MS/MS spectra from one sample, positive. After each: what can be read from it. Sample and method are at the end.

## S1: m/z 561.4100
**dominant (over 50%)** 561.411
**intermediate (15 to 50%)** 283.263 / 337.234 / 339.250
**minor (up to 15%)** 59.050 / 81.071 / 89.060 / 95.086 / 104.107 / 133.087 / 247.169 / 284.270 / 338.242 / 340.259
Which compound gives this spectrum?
Tentative composition C32H58NaO6+. A better scan would help confirm this. Confidence 0.67. tR 337 s.
Fragment ions: 59.050 = C3H7O+ | 81.071 = C6H9+ | 95.086 = C7H11+ | 247.169 = C16H23O2+ | 283.263 = C18H35O2+ | 337.234 = C18H34NaO4+ | 339.250 = C18H36NaO4+ | 561.411 = C32H58NaO6+ precursor

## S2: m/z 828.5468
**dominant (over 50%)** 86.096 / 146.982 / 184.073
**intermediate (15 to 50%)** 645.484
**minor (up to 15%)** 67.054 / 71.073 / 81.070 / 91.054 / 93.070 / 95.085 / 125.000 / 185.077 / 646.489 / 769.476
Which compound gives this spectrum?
Tentative composition C46H80NNaO8P+. Class: Glycerophospholipids. Confidence 0.85. tR 338 s.
Fragment ions: 67.054 = C5H7+ | 81.070 = C6H9+ | 86.096 = C5H12N+ | 91.054 = C7H7+ | 93.070 = C7H9+ | 95.085 = C7H11+ | 146.982 = C2H5NaO4P+ | 769.476 = C43H71NaO8P+ (C3H9N lost)

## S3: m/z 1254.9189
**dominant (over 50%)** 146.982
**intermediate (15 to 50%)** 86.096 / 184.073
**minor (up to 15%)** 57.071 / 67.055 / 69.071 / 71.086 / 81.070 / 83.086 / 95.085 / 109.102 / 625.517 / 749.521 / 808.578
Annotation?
Low-mass fragments fit 95.085 C7H11+, 86.096 C5H12N+, 81.070 C6H9+, 67.055 C5H7+. No formula scored well. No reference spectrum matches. tR 339 s.

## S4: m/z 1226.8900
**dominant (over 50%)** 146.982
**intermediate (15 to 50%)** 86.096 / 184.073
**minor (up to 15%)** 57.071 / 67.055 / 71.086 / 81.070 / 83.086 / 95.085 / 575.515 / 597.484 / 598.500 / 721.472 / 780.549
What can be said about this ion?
Low-mass fragments fit 95.085 C7H11+, 86.096 C5H12N+, 81.070 C6H9+. No formula scored well. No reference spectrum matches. tR 339 s.

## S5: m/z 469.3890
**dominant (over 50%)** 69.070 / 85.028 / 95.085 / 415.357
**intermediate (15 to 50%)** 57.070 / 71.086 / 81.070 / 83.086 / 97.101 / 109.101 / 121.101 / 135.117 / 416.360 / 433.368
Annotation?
Neutral losses: 2 H2O to 433.368, 3 H2O to 415.357. Tentative formulas, best first: C28H53O5+ (score 0.64, explains 91%). Top candidate: [M+H]+ of C28H52O5. If C28H53O5+: assigned ions: 433.368 C28H49O3+, 415.357 C28H47O2+, 135.117 C10H15+, 121.101 C9H13+, 109.101 C8H13+, 97.101 C7H13+, 95.085 C7H11+, 85.028 C4H5O2+, 83.086 C6H11+, 81.070 C6H9+, 71.086 C5H11+, 69.070 C5H9+, 57.070 C4H9+. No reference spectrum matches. tR 339 s.

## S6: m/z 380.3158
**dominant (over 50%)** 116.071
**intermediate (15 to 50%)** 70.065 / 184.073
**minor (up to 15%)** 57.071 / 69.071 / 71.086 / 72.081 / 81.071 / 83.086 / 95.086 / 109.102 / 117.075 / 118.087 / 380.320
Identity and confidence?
Tentative composition C23H42NO3+. Confidence 0.54. tR 339 s.
Fragment ions: 57.071 = C4H9+ | 69.071 = C5H9+ | 70.065 = C4H8N+ | 71.086 = C5H11+ | 72.081 = C4H10N+ | 81.071 = C6H9+ | 83.086 = C6H11+ | 95.086 = C7H11+ | 116.071 = C5H10NO2+ | 380.320 = C23H42NO3+ precursor

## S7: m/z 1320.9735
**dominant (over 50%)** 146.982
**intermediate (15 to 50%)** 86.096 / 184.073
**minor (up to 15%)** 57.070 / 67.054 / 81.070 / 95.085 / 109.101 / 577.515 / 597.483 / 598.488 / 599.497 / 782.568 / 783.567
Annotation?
Low-mass fragments fit 95.085 C7H11+, 86.096 C5H12N+, 81.070 C6H9+. No formula scored well. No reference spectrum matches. tR 339 s.

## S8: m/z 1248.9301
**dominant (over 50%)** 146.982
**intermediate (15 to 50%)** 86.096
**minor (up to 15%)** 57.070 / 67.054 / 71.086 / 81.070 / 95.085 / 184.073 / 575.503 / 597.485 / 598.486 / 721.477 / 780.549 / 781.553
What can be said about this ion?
Low-mass fragments fit 95.085 C7H11+, 86.096 C5H12N+, 81.070 C6H9+. No formula scored well. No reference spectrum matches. tR 340 s.

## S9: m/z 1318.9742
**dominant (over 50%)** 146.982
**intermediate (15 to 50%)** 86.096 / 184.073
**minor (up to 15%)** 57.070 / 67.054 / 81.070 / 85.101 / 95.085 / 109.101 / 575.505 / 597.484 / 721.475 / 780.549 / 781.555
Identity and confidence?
Low-mass fragments fit 95.085 C7H11+, 86.096 C5H12N+, 81.070 C6H9+. No formula scored well. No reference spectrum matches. tR 340 s.

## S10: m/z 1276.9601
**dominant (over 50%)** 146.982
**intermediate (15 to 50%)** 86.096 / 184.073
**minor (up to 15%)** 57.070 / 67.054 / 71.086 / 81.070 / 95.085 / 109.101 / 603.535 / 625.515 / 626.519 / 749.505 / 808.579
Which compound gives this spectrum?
Low-mass fragments fit 95.085 C7H11+, 86.096 C5H12N+. No formula scored well. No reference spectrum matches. tR 340 s.

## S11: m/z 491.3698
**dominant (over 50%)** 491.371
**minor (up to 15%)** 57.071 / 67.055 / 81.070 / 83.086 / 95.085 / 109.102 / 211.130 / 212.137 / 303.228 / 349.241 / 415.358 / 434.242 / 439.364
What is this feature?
Tentative composition C30H51O5+. A better scan would help confirm this. tR 341 s.

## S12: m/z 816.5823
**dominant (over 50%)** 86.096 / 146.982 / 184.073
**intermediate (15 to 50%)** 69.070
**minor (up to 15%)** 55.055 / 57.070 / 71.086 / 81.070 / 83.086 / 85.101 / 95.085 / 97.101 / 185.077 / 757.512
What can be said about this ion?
Low-mass fragments fit 97.101 C7H13+, 86.096 C5H12N+, 83.086 C6H11+, 71.086 C5H11+, 69.070 C5H9+, 57.070 C4H9+, 55.055 C4H7+. No formula scored well. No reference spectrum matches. tR 341 s.

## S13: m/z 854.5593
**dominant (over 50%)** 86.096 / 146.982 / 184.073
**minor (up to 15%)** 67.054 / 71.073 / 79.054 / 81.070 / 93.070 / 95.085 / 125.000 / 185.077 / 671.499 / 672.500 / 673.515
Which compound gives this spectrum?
Low-mass fragments fit 95.085 C7H11+, 93.070 C7H9+, 86.096 C5H12N+, 81.070 C6H9+, 67.054 C5H7+. No formula scored well. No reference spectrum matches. tR 341 s.

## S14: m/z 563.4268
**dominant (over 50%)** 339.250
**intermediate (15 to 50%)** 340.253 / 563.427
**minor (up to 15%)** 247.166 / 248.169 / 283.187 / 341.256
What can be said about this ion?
Tentative composition C32H60NaO6+. Confidence 0.59. tR 342 s.
Fragment ions: 247.166 = C14H24NaO2+ | 339.250 = C18H36NaO4+ | 563.427 = C32H60NaO6+ precursor

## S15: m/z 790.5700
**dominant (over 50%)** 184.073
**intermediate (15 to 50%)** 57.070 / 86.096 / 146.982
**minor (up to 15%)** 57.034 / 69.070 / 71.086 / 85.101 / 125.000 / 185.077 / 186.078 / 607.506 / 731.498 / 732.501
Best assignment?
Tentative composition C44H82NNaO7P+. Confidence 0.56. tR 342 s.
Fragment ions: 57.034 = C3H5O+ | 57.070 = C4H9+ | 71.086 = C5H11+ | 85.101 = C6H13+ | 86.096 = C5H12N+ | 146.982 = C2H5NaO4P+ | 731.498 = C41H73NaO7P+ (C3H9N lost)

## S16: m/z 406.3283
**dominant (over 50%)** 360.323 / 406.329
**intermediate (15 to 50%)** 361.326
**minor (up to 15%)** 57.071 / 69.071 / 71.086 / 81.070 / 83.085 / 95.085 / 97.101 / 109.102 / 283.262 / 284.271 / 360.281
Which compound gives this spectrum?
Likely formula C23H45NO3 ([M+Na]+, ion C23H45NNaO3+). This ion alone may not settle the call. Confidence 0.88. tR 343 s.
Fragment ions: 57.071 = C4H9+ | 69.071 = C5H9+ | 81.070 = C6H9+ | 83.085 = C6H11+ | 95.085 = C7H11+ | 97.101 = C7H13+ | 283.262 = C18H35O2+ | 360.323 = C22H43NNaO+ (CH2O2 lost) | 406.329 = C23H45NNaO3+ precursor

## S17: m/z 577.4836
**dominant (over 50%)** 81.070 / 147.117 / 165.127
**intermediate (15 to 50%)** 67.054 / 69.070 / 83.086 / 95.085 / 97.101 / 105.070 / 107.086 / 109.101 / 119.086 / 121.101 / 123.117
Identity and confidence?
A weak lead: FA 36:3;O4, C36H66O6, [M+H-H2O]+. A better scan would help confirm this. Confidence 0.57. tR 343 s.
Fragment ions: 67.054 = C5H7+ | 69.070 = C5H9+ | 81.070 = C6H9+ | 83.086 = C6H11+ | 95.085 = C7H11+ | 97.101 = C7H13+ | 105.070 = C8H9+ | 107.086 = C8H11+ | 109.101 = C8H13+ | 119.086 = C9H11+ | 121.101 = C9H13+ | 123.117 = C9H15+ | 147.117 = C11H15+ | 165.127 = C11H17O+

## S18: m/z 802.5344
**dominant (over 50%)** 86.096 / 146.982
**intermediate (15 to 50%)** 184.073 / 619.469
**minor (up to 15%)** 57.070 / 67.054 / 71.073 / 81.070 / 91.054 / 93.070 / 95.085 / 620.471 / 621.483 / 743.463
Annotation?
Probably PC 36:5, C44H78NO8P, as [M+Na]+. Confidence 0.89. tR 343 s.
Fragment ions: 57.070 = C4H9+ | 67.054 = C5H7+ | 81.070 = C6H9+ | 86.096 = C5H12N+ | 91.054 = C7H7+ | 93.070 = C7H9+ | 95.085 = C7H11+ | 146.982 = C2H5NaO4P+ | 743.463 = C41H69NaO8P+ (C3H9N lost)

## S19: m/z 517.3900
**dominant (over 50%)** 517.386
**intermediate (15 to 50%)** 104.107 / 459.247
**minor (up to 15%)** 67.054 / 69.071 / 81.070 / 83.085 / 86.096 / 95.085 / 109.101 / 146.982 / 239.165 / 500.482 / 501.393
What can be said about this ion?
Low-mass fragments fit 109.101 C8H13+, 104.107 C5H14NO+, 95.085 C7H11+, 86.096 C5H12N+, 83.085 C6H11+, 81.070 C6H9+, 69.071 C5H9+, 67.054 C5H7+. No formula scored well. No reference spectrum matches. tR 344 s.

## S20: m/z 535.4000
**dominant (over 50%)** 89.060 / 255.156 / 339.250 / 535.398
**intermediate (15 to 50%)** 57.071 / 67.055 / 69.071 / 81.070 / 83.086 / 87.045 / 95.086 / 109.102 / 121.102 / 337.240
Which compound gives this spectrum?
Low-mass fragments fit 121.102 C9H13+, 95.086 C7H11+, 89.060 C4H9O2+, 87.045 C4H7O2+, 83.086 C6H11+, 81.070 C6H9+, 69.071 C5H9+, 67.055 C5H7+, 57.071 C4H9+. No formula scored well. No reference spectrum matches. tR 344 s.

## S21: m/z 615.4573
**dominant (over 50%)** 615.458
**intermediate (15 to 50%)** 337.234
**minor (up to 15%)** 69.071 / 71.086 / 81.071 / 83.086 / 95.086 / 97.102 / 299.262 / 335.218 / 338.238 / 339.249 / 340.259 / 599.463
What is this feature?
Likely formula C36H64O6 ([M+Na]+, ion C36H64NaO6+). This ion alone may not settle the call. Confidence 0.73. tR 344 s.
Fragment ions: 69.071 = C5H9+ | 71.086 = C5H11+ | 81.071 = C6H9+ | 83.086 = C6H11+ | 95.086 = C7H11+ | 97.102 = C7H13+ | 335.218 = C18H32NaO4+ | 337.234 = C18H34NaO4+ | 339.249 = C18H36NaO4+ | 615.458 = C36H64NaO6+ precursor

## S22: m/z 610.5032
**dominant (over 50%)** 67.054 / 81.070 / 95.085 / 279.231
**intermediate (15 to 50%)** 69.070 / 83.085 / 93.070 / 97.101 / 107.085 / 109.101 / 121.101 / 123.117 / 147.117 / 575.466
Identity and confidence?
A weak lead: FA 36:4;O4, C36H64O6, [M+NH4]+. Confidence 0.52. tR 344 s.
Fragment ions: 67.054 = C5H7+ | 69.070 = C5H9+ | 81.070 = C6H9+ | 83.085 = C6H11+ | 93.070 = C7H9+ | 95.085 = C7H11+ | 97.101 = C7H13+ | 107.085 = C8H11+ | 109.101 = C8H13+ | 121.101 = C9H13+ | 123.117 = C9H15+ | 147.117 = C11H15+ | 279.231 = C18H31O2+ | 575.466 = C36H63O5+ (H2O + NH3 lost)

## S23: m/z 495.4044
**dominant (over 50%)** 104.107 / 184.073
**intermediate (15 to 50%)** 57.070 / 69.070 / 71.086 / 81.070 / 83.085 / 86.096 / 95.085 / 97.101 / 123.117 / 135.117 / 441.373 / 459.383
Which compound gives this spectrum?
Neutral losses: 2 H2O to 459.383, 3 H2O to 441.373. Low-mass fragments fit 135.117 C10H15+, 123.117 C9H15+, 104.107 C5H14NO+, 97.101 C7H13+, 95.085 C7H11+, 86.096 C5H12N+, 83.085 C6H11+, 81.070 C6H9+, 71.086 C5H11+, 69.070 C5H9+, 57.070 C4H9+. No formula scored well. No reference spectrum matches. tR 344 s.

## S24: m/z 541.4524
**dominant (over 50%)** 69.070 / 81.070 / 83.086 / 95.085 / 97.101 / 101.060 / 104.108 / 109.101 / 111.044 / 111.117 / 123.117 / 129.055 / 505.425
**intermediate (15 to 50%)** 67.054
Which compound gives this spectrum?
Low-mass fragments fit 123.117 C9H15+, 111.117 C8H15+, 109.101 C8H13+, 104.108 C5H14NO+, 97.101 C7H13+, 95.085 C7H11+, 83.086 C6H11+, 81.070 C6H9+, 69.070 C5H9+, 67.054 C5H7+. No formula scored well. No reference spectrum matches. tR 345 s.

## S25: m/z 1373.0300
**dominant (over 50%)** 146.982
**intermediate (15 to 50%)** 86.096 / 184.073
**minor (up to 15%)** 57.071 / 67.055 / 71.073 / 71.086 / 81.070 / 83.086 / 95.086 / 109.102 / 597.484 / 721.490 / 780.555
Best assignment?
Low-mass fragments fit 95.086 C7H11+, 86.096 C5H12N+, 81.070 C6H9+. No formula scored well. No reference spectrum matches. tR 345 s.

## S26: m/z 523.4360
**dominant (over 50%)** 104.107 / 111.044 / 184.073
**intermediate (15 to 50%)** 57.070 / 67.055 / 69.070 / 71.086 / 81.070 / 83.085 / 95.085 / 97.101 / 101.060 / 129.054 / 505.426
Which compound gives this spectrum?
Neutral losses: H2O to 505.426. Low-mass fragments fit 104.107 C5H14NO+, 97.101 C7H13+, 95.085 C7H11+, 83.085 C6H11+, 81.070 C6H9+, 71.086 C5H11+, 69.070 C5H9+, 67.055 C5H7+, 57.070 C4H9+. No formula scored well. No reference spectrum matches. tR 345 s.

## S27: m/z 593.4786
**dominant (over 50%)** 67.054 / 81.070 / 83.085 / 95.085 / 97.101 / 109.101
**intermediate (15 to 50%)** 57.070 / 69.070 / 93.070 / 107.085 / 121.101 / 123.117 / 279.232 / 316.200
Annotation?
Tentative composition C36H65O6+. Confidence 0.76. tR 345 s.
Fragment ions: 57.070 = C4H9+ | 67.054 = C5H7+ | 69.070 = C5H9+ | 81.070 = C6H9+ | 83.085 = C6H11+ | 93.070 = C7H9+ | 95.085 = C7H11+ | 97.101 = C7H13+ | 107.085 = C8H11+ | 109.101 = C8H13+ | 121.101 = C9H13+ | 123.117 = C9H15+ | 279.232 = C18H31O2+

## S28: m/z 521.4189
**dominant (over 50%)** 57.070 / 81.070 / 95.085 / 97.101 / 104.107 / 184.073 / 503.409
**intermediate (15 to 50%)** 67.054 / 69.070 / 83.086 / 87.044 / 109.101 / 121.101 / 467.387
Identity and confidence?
Neutral losses: H2O to 503.409, 3 H2O to 467.387. Low-mass fragments fit 121.101 C9H13+, 109.101 C8H13+, 104.107 C5H14NO+, 97.101 C7H13+, 95.085 C7H11+, 87.044 C4H7O2+, 83.086 C6H11+, 81.070 C6H9+, 69.070 C5H9+, 67.054 C5H7+, 57.070 C4H9+. No formula scored well. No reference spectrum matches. tR 346 s.

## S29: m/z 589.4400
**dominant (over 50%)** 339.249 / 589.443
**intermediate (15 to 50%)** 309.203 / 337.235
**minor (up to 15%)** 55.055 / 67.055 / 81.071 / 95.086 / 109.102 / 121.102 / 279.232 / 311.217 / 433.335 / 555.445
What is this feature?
Low-mass fragments fit 121.102 C9H13+, 109.102 C8H13+, 95.086 C7H11+, 81.071 C6H9+, 67.055 C5H7+. No formula scored well. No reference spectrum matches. tR 346 s.

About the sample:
Sample origin: Homo sapiens
Instrument: Q Exactive
Preparation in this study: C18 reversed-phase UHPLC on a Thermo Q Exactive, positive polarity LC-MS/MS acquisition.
Material: blood plasma
Method: C18 RP-UHPLC, positive mode, Q Exactive
Study: ONR HumanStudy
MassIVE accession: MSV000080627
